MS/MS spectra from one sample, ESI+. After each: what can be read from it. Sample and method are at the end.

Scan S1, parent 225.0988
(69.9943,0.08)
(110.0718,0.12) [C5H8N3+]
(114.0906,0.12) [C6H12NO+]
(122.9620,0.07)
(123.0769,0.05)
(153.0517,0.09)
(168.0762,0.40) [C7H10N3O2+]
(181.0715,0.06) [C7H9N4O2+]
(210.0751,0.58) [C8H10N4O3+•]
(225.0985,1.00) [C9H13N4O3+ precursor]
Identity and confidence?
Best ion formula, uncertain: C9H13N4O3+.
Structure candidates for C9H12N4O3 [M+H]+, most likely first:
  Theacrine, Cn1c(=O)c2c(n(C)c1=O)n(C)c(=O)n2C (47%)
  not listed (53%)

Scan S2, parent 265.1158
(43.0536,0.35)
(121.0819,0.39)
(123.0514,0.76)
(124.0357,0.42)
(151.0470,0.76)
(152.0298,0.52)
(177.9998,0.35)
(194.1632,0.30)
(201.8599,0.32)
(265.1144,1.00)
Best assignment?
Best ion formula, uncertain: C11H18N2NaO4+.

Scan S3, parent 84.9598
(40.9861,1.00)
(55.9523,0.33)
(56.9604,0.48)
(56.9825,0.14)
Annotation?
Likely inorganic or metal-containing ion.

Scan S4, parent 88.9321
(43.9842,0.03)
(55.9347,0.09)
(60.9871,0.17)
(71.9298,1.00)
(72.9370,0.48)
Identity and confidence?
Likely inorganic or metal-containing ion.

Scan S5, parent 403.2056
(60.0560,0.07)
(158.0921,0.05) [C6H12N3O2+]
(175.1193,0.29) [C6H15N4O2+]
(184.0730,0.05)
(238.0807,0.05) [C8H10N6O3+•]
(272.1365,0.06)
(352.1241,0.09)
(369.1541,0.11)
(386.1784,0.19) [C14H24N7O6+]
(403.2036,1.00) [C14H27N8O6+ precursor]
Annotation?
Tentatively Asn-Asn-Arg, NC(=O)CC(N)C(=O)NC(CC(N)=O)C(=O)NC(CCCN=C(N)N)C(=O)O or a related isomer (C14H26N8O6, [M+H]+). Class: Polypeptides.
Structure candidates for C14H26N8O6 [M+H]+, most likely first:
  Asn-Asn-Arg, NC(=O)CC(N)C(=O)NC(CC(N)=O)C(=O)NC(CCCN=C(N)N)C(=O)O (57%)
  not listed (43%)

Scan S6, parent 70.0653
(41.0391,0.09) [C3H5+]
(42.0331,0.04) [C2H4N+]
(43.0545,0.43) [C3H7+]
(44.0503,0.17) [C2H6N+]
(53.0372,0.03)
(55.0410,0.09)
(68.0500,0.21)
(70.0655,1.00) [C4H8N+ precursor]
What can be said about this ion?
Ion C4H8N+, likely [M+H]+ of C4H7N; structure open.

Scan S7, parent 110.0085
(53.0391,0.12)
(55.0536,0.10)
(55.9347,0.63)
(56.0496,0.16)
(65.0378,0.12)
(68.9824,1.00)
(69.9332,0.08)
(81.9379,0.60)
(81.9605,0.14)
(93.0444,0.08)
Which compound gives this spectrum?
Likely inorganic or metal-containing ion.

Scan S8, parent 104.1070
(44.0499,0.26) [C2H6N+]
(45.0340,0.95) [C2H5O+]
(45.0575,0.35)
(55.9345,0.34)
(59.0720,0.11)
(60.0813,0.75) [C3H10N+]
(60.9858,0.16)
(62.9820,1.00)
(71.9536,0.19)
(104.1073,0.13) [C5H14NO+ precursor]
What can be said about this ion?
Ion formula C5H14NO+; adduct and structure open. Class: Organonitrogen compounds.

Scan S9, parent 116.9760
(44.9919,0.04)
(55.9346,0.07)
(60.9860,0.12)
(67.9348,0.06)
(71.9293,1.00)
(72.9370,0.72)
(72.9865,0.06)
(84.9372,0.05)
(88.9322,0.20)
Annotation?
Likely inorganic or metal-containing ion.

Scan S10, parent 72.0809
(42.0343,0.66) [C2H4N+]
(44.0506,0.19)
(55.0538,0.27) [C4H7+]
(55.9572,0.30)
(56.0493,0.43) [C3H6N+]
(57.0579,1.00)
(70.0649,0.07)
(72.0806,0.37) [C4H10N+ precursor]
Identity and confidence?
Ion C4H10N+, likely [M+H]+ of C4H9N; structure open.

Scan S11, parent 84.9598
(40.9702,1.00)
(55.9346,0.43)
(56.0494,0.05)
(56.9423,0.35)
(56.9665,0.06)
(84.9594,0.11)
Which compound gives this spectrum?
Likely inorganic or metal-containing ion.

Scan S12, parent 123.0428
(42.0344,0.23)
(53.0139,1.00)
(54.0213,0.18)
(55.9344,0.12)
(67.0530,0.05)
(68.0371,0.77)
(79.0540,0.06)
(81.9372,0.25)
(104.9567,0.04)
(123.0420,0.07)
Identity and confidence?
Fragments with one fitting formula: 79.0540 C6H7+, 53.0139 C2HN2+, 42.0344 C2H4N+.

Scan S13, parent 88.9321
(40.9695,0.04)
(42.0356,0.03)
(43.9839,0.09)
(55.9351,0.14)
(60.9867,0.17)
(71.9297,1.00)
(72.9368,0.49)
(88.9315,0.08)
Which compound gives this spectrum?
Likely inorganic or metal-containing ion.

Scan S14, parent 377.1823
(58.0663,1.00)
(110.0596,0.37) [C6H8NO+]
(110.0701,0.40)
(120.0791,0.58)
(127.0858,0.85) [C6H11N2O+]
(155.0806,0.36) [C7H11N2O2+]
(184.1080,0.42) [C8H14N3O2+]
(212.1007,0.46)
(257.0925,0.53) [C14H13N2O3+]
(263.1358,0.91) [C9H19N4O5+]
Annotation?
Ion C18H25N4O5+, likely [M+H]+ of C18H24N4O5; structure open.

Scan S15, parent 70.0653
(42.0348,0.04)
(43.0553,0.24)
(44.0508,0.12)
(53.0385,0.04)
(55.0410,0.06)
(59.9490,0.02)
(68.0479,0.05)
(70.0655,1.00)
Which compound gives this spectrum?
Best ion formula, uncertain: C4H8N+. Possibly formed in the source.

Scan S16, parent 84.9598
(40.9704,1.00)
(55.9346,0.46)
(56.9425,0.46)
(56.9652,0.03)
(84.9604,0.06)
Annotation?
Likely inorganic or metal-containing ion.

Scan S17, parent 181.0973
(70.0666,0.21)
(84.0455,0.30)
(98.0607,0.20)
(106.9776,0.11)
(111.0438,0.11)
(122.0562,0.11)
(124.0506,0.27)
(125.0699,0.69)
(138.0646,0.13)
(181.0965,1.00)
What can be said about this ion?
Ion formula C9H13N2O2+; adduct and structure open.

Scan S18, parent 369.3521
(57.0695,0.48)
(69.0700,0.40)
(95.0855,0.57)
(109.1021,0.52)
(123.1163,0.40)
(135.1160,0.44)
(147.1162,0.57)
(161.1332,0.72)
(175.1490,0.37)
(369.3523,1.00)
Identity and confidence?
Fragments with one fitting formula: 147.1162 C11H15+, 135.1160 C10H15+, 123.1163 C9H15+, 95.0855 C7H11+, 69.0700 C5H9+, 57.0695 C4H9+.

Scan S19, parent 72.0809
(42.0342,0.68) [C2H4N+]
(55.0543,0.49) [C4H7+]
(55.9566,0.06)
(56.0495,0.13) [C3H6N+]
(57.0578,1.00)
(72.0811,0.29) [C4H10N+ precursor]
Annotation?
Ion C4H10N+, likely [M+H]+ of C4H9N; structure open.

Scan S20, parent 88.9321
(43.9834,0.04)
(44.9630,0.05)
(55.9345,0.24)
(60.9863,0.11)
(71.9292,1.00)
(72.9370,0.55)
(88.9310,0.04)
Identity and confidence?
Likely inorganic or metal-containing ion.

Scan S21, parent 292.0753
(93.0354,0.11)
(94.0529,0.32) [C5H6N2+•]
(95.0608,0.48) [C5H7N2+]
(108.0439,0.35) [C6H6NO+]
(134.0596,0.92) [C8H8NO+]
(157.0068,0.15) [C5H5N2O2S+]
(184.0865,0.16) [C11H10N3+]
(198.0222,1.00) [C8H8NO3S+]
(226.0977,0.72) [C13H12N3O+]
(292.0745,0.37) [C13H14N3O3S+ precursor]
Annotation?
Likely CC(=O)Nc1ccc(S(=O)(=O)Nc2ccccn2)cc1 (C13H13N3O3S, [M+H]+). Class: Benzene and substituted derivatives.
Structure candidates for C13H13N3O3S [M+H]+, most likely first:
  CC(=O)Nc1ccc(S(=O)(=O)Nc2ccccn2)cc1 (81%)
  not listed (19%)

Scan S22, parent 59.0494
(41.0389,0.15) [C3H5+]
(42.0333,0.07)
(43.0181,0.64) [C2H3O+]
(59.0489,1.00) [C3H7O+ precursor]
What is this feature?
Best ion formula, uncertain: C3H7O+.
Structure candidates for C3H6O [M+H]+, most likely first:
  Propanal, CCC=O (17%)
  not listed (83%)

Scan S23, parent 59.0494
(41.0388,0.16) [C3H5+]
(41.3523,0.03)
(42.0338,0.39)
(43.0185,1.00) [C2H3O+]
(43.0390,0.20)
(59.0481,0.15)
Annotation?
Best ion formula, uncertain: C3H7O+.
Structure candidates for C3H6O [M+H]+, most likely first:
  Propanal, CCC=O (16%)
  not listed (84%)

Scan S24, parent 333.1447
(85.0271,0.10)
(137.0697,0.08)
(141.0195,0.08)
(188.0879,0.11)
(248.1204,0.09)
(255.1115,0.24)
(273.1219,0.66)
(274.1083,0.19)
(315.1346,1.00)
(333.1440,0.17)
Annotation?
Tentative formulas, best first: C17H21N2O5+ (40% of fragment height). Top candidate: [M+H]+ of C17H20N2O5. Under C17H21N2O5+: peaks explained: 315.1346 C17H19N2O4+, 273.1219 C15H17N2O3+, 255.1115 C15H15N2O2+. Precursor loses C2H4O2 to 273.1219.

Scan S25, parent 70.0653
(41.0391,0.11) [C3H5+]
(41.1864,0.01)
(42.0343,0.10) [C2H4N+]
(43.0550,0.12) [C3H7+]
(53.0373,0.05)
(58.1752,0.01)
(68.0491,0.05)
(70.0652,1.00) [C4H8N+ precursor]
What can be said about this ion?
Ion C4H8N+, likely [M+H]+ of C4H7N; structure open.

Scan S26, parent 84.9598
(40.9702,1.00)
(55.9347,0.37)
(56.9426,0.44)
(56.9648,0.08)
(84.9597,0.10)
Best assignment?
Likely inorganic or metal-containing ion.

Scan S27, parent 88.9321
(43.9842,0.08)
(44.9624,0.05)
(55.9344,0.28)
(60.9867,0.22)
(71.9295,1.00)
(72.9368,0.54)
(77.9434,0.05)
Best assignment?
Likely inorganic or metal-containing ion.

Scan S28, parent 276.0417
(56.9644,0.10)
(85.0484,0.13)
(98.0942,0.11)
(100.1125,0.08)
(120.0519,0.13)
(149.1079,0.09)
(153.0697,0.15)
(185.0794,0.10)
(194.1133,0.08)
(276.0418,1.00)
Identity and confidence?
Ion formula C10H11N3NaO3S+; adduct and structure open. Another ion of the same compound would help confirm this.

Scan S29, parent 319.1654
(60.0812,0.18) [C3H10N+]
(85.0286,1.00) [C4H5O2+]
(130.0652,0.74) [C9H8N+]
(131.0679,0.03)
(144.1028,0.06)
(176.0708,0.24) [C10H10NO2+]
(260.0920,0.11) [C14H14NO4+]
(319.1647,0.26) [C17H23N2O4+ precursor]
Identity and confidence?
Tentatively C[N+](C)(C)CC(CC(=O)[O-])OC(=O)Cc1c[nH]c2ccccc12 (C17H22N2O4, [M+H]+). Class: Indoles and derivatives.
Structure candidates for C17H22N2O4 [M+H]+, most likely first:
  C[N+](C)(C)CC(CC(=O)[O-])OC(=O)Cc1c[nH]c2ccccc12 (63%)
  not listed (37%)

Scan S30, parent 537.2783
(197.1052,0.12) [C10H15NO3+•]
(208.0662,0.12)
(225.0984,0.98) [C9H13N4O3+]
(296.1361,1.00)
(297.1406,0.29)
(381.2226,0.26) [C17H29N6O4+]
(409.2185,0.62) [C18H29N6O5+]
(426.2448,0.41) [C18H32N7O5+]
(509.2775,0.17)
(537.2780,0.84) [C23H37N8O7+ precursor]
Which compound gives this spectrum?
Ion C23H37N8O7+, likely [M+H]+ of C23H36N8O7; structure open.

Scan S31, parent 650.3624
(110.0703,0.12) [C5H8N3+]
(225.0969,0.35) [C8H17O7+]
(296.1323,0.24)
(381.2199,0.10)
(409.2128,0.13) [C24H29N2O4+]
(509.2791,0.10)
(537.2772,0.36) [C23H37N8O7+]
(538.2737,0.09) [C22H36N9O7+]
(632.3578,0.09)
(650.3605,1.00) [C29H48N9O8+ precursor]
Annotation?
Best ion formula, uncertain: C29H48N9O8+.

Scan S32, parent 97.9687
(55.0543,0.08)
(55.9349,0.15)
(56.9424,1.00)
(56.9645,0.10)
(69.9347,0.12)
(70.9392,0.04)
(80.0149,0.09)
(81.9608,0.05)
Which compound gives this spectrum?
Likely inorganic or metal-containing ion.

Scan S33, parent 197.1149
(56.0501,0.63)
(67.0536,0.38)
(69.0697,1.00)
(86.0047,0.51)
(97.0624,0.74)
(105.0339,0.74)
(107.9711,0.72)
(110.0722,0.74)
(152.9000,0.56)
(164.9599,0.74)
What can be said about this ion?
Fragments with one fitting formula: 69.0697 C5H9+, 67.0536 C5H7+.

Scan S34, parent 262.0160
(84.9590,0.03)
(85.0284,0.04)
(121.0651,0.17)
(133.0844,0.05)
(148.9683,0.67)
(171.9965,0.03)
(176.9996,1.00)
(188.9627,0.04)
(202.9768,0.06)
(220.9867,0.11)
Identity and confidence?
Reads as iron adduct ion (FeC11H12NO3+).

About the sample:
Organism: Homo sapiens
MS platform: 6545 Q-TOF LC/MS
Dose: 10 uL injection
Data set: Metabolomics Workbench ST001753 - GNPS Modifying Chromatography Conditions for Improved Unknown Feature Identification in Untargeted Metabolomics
